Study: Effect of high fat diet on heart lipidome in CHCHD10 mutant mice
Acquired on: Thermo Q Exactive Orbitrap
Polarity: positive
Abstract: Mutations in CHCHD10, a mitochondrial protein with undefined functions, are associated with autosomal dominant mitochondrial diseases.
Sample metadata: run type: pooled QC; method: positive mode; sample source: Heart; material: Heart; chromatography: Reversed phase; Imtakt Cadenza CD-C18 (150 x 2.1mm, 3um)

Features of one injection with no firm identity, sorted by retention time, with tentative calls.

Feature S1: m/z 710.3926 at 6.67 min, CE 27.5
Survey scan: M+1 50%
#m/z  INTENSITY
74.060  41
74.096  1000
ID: Small ions: 74.096 C4H12N+. Formula candidates: C33H60NO15+, score 0.27.

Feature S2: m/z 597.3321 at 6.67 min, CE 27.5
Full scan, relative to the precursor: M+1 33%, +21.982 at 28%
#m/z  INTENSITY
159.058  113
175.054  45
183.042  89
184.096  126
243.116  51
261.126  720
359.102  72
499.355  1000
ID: Tentatively hexadecanoyl-4'-phosphopantetheine, CCCCCCCCCCCCCCCC(=O)SCCNC(=O)CCNC(=O)C(O)C(C)(C)COP(=O)(O)O or a related isomer (C27H53N2O8PS, [M+H]+). Confidence 0.64.
Possible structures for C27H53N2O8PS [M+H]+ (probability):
0.64 hexadecanoyl-4'-phosphopantetheine, CCCCCCCCCCCCCCCC(=O)SCCNC(=O)CCNC(=O)C(O)C(C)(C)COP(=O)(O)O
0.36 something else
Annotated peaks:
m/z 159.058 C6H11N2OS+
m/z 183.042 C5H12O5P+
m/z 184.096 C9H14NO3+
m/z 359.102 C11H24N2O7PS+
m/z 499.355 C27H51N2O4S+ (loss of H3PO4)

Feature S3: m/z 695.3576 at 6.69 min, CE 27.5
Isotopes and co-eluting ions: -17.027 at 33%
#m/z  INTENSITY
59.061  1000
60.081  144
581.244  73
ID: Best ion formula, uncertain: C35H57N2O8P2+. This ion alone may not settle the call. Confidence 0.76.
Annotated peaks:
m/z 59.061 C2H7N2+
m/z 60.081 C3H10N+
m/z 581.244 C29H43O8P2+ (loss of C6H14N2)

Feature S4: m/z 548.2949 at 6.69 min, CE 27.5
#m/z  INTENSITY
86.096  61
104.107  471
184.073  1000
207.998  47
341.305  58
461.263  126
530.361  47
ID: Best ion formula, uncertain: C24H48NNaO9P+. This ion alone may not settle the call. Confidence 0.85. The spectrum may be mixed.
Annotated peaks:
m/z 86.096 C5H12N+
m/z 104.107 C5H14NO+
m/z 207.998 C3H8NNaO6P+
m/z 341.305 C21H41O3+
m/z 461.263 C21H43NaO7P+ (loss of C3H5NO2)

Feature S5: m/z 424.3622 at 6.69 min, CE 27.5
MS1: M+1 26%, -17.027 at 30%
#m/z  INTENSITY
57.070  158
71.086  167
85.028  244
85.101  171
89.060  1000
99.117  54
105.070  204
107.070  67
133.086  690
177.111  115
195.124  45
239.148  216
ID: Likely Laureth-5, CCCCCCCCCCCCOCCOCCOCCOCCOCCO or a close isomer (C22H46O6, [M+NH4]+). Confidence 0.78.
Possible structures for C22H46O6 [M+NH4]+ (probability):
0.78 Laureth-5, CCCCCCCCCCCCOCCOCCOCCOCCOCCO
0.22 something else
Annotated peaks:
m/z 57.070 C4H9+
m/z 71.086 C5H11+
m/z 85.028 C4H5O2+
m/z 85.101 C6H13+
m/z 99.117 C7H15+
m/z 105.070 C8H9+
m/z 107.070 C4H11O3+
m/z 239.148 C10H23O6+ (loss of C12H27N)

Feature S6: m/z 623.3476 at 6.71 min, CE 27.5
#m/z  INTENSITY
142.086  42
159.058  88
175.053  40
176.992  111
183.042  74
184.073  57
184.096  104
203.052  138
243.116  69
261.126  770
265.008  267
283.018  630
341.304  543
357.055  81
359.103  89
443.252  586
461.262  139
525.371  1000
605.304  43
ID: Tentatively CCCCCCCCC=CCCCCCCCC(=O)SCCNC(=O)CCNC(=O)C(O)C(C)(C)COP(=O)(O)O or a related isomer (C29H55N2O8PS, [M+H]+). Likely class: Carboxylic acids and derivatives. Confidence 0.63. The spectrum may be mixed.
Possible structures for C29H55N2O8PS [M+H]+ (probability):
0.63 CCCCCCCCC=CCCCCCCCC(=O)SCCNC(=O)CCNC(=O)C(O)C(C)(C)COP(=O)(O)O
0.37 something else
Annotated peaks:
m/z 142.086 C7H12NO2+
m/z 159.058 C6H11N2OS+
m/z 175.053 C6H11N2O2S+
m/z 183.042 C5H12O5P+
m/z 184.096 C9H14NO3+
m/z 203.052 C12H11OS+
m/z 265.008 C12H10O3PS+
m/z 341.304 C21H41O3+
m/z 359.103 C11H24N2O7PS+
m/z 525.371 C29H53N2O4S+ (loss of H3PO4)

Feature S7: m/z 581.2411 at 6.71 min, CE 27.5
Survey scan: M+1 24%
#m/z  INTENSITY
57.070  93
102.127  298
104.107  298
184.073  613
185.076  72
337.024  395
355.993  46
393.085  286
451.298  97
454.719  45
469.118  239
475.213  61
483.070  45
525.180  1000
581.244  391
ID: Mass differences fit C4H8 to 525.180. Small ions: 104.107 C5H14NO+, 102.127 C6H16N+, 57.070 C4H9+. Often a marker: 104.107 (choline); isomers are possible.

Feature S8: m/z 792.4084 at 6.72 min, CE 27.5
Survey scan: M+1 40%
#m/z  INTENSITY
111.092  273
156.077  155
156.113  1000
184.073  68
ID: Small ions: 156.113 C7H14N3O+, 111.092 C6H11N2+.
